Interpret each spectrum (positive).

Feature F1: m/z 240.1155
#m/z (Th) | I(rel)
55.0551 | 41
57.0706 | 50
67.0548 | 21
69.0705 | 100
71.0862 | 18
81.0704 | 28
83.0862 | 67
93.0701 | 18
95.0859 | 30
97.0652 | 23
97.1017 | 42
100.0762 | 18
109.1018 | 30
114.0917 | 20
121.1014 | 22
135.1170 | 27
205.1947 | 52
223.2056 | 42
Tentative composition C13H19ClNO+. Retention time: 9.2 min.
Peak formulas, by exact mass: m/z 135.1170 C10H15+; m/z 114.0917 C6H12NO+; m/z 109.1018 C8H13+; m/z 100.0762 C5H10NO+; m/z 97.1017 C7H13+; m/z 97.0652 C6H9O+; m/z 95.0859 C7H11+; m/z 93.0701 C7H9+; m/z 83.0862 C6H11+; m/z 81.0704 C6H9+; m/z 71.0862 C5H11+; m/z 69.0705 C5H9+; m/z 67.0548 C5H7+; m/z 57.0706 C4H9+; m/z 55.0551 C4H7+

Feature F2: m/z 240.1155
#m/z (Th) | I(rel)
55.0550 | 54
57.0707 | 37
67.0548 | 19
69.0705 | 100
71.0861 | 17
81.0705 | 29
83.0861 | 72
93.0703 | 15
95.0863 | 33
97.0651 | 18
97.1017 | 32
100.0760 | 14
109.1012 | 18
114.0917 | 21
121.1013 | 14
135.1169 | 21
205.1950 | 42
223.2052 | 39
Tentative composition C13H19ClNO+. Retention time: 9.2 min.
Peak formulas, by exact mass: m/z 135.1169 C10H15+; m/z 114.0917 C6H12NO+; m/z 109.1012 C8H13+; m/z 100.0760 C5H10NO+; m/z 97.1017 C7H13+; m/z 97.0651 C6H9O+; m/z 95.0863 C7H11+; m/z 93.0703 C7H9+; m/z 83.0861 C6H11+; m/z 81.0705 C6H9+; m/z 71.0861 C5H11+; m/z 69.0705 C5H9+; m/z 67.0548 C5H7+; m/z 57.0707 C4H9+; m/z 55.0550 C4H7+

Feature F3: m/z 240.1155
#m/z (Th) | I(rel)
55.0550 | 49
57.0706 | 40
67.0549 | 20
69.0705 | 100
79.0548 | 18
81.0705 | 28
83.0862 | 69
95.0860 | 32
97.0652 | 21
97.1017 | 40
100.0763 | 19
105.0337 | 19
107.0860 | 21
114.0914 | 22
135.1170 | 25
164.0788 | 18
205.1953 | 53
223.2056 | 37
Tentative composition C13H19ClNO+. Retention time: 9.2 min.
Peak formulas, by exact mass: m/z 135.1170 C10H15+; m/z 114.0914 C6H12NO+; m/z 107.0860 C8H11+; m/z 105.0337 C7H5O+; m/z 100.0763 C5H10NO+; m/z 97.1017 C7H13+; m/z 97.0652 C6H9O+; m/z 95.0860 C7H11+; m/z 83.0862 C6H11+; m/z 81.0705 C6H9+; m/z 79.0548 C6H7+; m/z 69.0705 C5H9+; m/z 67.0549 C5H7+; m/z 57.0706 C4H9+; m/z 55.0550 C4H7+

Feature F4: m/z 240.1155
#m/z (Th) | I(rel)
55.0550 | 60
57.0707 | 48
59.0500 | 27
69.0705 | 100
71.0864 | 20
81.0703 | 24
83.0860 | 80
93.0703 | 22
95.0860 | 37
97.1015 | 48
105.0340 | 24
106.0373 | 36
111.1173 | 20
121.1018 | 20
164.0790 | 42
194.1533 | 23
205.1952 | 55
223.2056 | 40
Tentative composition C13H19ClNO+. A better scan would help confirm this. Retention time: 9.2 min.
Peak formulas, by exact mass: m/z 111.1173 C8H15+; m/z 105.0340 C7H5O+; m/z 97.1015 C7H13+; m/z 95.0860 C7H11+; m/z 93.0703 C7H9+; m/z 83.0860 C6H11+; m/z 81.0703 C6H9+; m/z 71.0864 C5H11+; m/z 69.0705 C5H9+; m/z 59.0500 C3H7O+; m/z 57.0707 C4H9+; m/z 55.0550 C4H7+

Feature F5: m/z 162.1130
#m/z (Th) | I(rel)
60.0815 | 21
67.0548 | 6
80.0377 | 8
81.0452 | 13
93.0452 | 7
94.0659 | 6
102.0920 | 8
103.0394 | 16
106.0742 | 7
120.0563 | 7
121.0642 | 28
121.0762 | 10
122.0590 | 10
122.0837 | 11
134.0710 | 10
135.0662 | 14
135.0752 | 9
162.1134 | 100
The ion is C7H16NO3+. Retention time: 9.3 min.

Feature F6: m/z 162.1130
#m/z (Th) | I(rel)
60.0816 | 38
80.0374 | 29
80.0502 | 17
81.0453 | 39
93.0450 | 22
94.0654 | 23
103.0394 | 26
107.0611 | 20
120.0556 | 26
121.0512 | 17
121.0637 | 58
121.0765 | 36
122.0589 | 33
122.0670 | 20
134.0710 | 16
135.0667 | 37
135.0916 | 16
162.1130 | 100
The ion is C7H16NO3+. Retention time: 9.4 min.

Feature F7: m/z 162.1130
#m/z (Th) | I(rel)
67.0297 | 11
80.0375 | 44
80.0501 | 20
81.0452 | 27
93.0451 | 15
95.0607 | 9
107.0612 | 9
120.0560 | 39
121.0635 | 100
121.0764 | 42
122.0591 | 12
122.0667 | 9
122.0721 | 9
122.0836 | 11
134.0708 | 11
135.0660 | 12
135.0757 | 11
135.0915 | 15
The ion is C7H16NO3+. A better scan would help confirm this. Much of the strong signal is not assigned to this ion. Retention time: 9.6 min.

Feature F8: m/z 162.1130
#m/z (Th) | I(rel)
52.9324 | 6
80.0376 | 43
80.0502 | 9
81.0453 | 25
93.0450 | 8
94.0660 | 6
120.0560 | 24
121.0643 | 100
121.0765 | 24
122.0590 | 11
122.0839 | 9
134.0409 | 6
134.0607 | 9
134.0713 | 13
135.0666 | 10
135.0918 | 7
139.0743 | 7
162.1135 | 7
The ion is C7H16NO3+. A better scan would help confirm this. Much of the strong signal is not assigned to this ion. Retention time: 9.7 min.

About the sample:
Source given for the study: chemicals
Instrument: Q Exactive Plus
Study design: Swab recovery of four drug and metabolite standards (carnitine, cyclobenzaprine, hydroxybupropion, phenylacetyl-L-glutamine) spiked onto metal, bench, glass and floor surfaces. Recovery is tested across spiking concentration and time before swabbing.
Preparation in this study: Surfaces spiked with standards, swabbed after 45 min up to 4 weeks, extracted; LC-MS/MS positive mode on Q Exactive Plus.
Setting: Floor surface
Dose: 50 uM
Time: 10080 min
Material: phenylacetyl L-glutamine
Data set: Swabbing Project Massive Documents data
